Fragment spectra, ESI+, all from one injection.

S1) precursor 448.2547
95.0851=21% [C7H11+] 97.0645=100% [C6H9O+] 99.0438=68% [C5H7O2+] 101.0593=32% [C5H9O2+] 109.0648=36% [C7H9O+] 109.1016=18% [C8H13+] 111.0803=23% [C7H11O+] 113.0595=42% [C6H9O2+] 115.0752=69% [C6H11O2+] 123.0803=30% [C8H11O+] 127.0755=15% [C7H11O2+] 131.0702=41% [C6H11O3+] 157.0858=18% [C8H13O3+] 169.0858=70% [C9H13O3+] 411.3246=14% 412.3284=13% 429.3330=16% 430.3391=15%
Call: Best ion formula, uncertain: C21H38NO9+. tR 6.5 min.

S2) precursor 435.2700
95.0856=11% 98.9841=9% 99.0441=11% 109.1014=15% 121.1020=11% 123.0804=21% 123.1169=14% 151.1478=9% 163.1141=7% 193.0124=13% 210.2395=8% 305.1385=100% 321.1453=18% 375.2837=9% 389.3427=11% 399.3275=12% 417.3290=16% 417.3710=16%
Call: Small ions: 151.1478 C11H19+, 123.1169 C9H15+, 123.0804 C8H11O+, 109.1014 C8H13+, 99.0441 C5H7O2+, 95.0856 C7H11+. tR 6.5 min.

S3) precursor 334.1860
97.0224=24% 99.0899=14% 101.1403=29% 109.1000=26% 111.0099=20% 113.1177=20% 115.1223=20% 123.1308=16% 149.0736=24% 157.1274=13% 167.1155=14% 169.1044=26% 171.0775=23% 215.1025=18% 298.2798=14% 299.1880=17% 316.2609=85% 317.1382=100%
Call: Ion formula C15H28NO7+; adduct and structure open. This scan alone may not settle the call. tR 6.6 min.

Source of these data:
Organism: Homo sapiens
Mass spectrometer: LTQ Velos ETD
Preparation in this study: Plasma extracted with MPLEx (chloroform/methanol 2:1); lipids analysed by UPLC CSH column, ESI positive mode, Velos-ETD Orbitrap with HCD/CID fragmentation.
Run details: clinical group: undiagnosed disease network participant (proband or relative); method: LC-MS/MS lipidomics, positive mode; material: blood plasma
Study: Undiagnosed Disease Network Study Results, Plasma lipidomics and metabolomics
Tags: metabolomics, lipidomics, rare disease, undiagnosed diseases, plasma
